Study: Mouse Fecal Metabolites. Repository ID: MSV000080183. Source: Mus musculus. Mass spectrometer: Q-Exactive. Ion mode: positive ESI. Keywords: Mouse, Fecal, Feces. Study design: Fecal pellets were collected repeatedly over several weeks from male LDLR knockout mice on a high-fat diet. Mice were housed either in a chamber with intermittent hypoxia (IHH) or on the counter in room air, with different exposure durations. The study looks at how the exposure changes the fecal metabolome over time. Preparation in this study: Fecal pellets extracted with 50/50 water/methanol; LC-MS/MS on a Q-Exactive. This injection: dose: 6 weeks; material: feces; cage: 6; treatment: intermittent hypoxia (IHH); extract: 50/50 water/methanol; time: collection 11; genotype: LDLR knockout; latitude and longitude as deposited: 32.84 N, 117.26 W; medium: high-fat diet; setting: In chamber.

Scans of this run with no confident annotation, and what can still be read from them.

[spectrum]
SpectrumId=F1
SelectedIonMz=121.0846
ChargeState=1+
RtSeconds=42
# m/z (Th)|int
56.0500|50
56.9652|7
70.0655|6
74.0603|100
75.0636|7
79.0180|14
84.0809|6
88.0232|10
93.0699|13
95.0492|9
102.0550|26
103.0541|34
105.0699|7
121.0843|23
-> Best ion formula, uncertain: C8H10N+. The selected precursor is its M+1 isotope peak.

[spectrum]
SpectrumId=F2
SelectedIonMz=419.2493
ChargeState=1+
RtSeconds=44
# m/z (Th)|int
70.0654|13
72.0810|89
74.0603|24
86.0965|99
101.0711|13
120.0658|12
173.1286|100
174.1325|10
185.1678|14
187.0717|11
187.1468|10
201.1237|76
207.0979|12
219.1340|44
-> Best ion formula, uncertain: C18H35N4O7+. Estimated probability 0.69.

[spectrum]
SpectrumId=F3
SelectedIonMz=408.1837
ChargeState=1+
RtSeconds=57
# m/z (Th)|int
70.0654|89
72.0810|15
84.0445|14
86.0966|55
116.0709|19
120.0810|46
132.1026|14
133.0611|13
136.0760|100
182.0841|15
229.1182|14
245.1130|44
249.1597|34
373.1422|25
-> Small ions: 120.0810 C8H10N+, 86.0966 C5H12N+, 70.0654 C4H8N+. Commonly read as 120.0810 (phenylalanine immonium), 86.0966 (leucine or isoleucine immonium), 70.0654 (proline immonium), though other structures fit. No formula scored well. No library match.

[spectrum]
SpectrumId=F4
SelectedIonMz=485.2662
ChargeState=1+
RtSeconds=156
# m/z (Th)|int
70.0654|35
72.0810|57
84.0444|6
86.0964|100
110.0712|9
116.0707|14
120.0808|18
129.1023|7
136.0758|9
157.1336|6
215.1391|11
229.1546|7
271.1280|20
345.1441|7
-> Small ions: 86.0964 C5H12N+, 72.0810 C4H10N+, 70.0654 C4H8N+. Commonly read as 86.0964 (leucine or isoleucine immonium), 70.0654 (proline immonium), though other structures fit. No formula scored well. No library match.

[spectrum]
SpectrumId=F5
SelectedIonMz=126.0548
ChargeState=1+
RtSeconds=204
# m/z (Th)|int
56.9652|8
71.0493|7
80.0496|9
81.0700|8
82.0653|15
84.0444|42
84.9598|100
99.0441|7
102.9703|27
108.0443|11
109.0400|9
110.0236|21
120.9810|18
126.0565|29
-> Precursor loses H2O to 108.0443, C2H2O to 84.0444, CO2 to 82.0653. Best ion formula, uncertain: C6H8NO2+.

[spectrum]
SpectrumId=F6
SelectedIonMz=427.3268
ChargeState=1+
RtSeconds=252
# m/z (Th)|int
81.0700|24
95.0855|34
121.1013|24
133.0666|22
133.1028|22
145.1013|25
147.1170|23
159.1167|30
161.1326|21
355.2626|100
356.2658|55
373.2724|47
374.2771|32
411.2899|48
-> Best ion formula, uncertain: C24H44NO5+. The selected precursor is its M+1 isotope peak. Estimated probability 0.83.

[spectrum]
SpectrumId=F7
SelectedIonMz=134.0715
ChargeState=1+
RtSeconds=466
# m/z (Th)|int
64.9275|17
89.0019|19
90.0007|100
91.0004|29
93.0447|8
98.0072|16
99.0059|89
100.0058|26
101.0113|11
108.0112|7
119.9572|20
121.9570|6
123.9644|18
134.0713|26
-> Composition C7H8N3+; not identified further. A better scan would help confirm this. Much of the strong signal is not assigned to this ion.

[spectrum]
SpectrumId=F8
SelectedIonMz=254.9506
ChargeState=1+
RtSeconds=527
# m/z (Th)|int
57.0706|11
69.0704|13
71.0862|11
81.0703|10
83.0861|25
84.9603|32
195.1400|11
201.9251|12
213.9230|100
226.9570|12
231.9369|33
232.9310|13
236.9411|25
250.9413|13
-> Likely inorganic or metal-containing ion. Estimated probability 0.80.
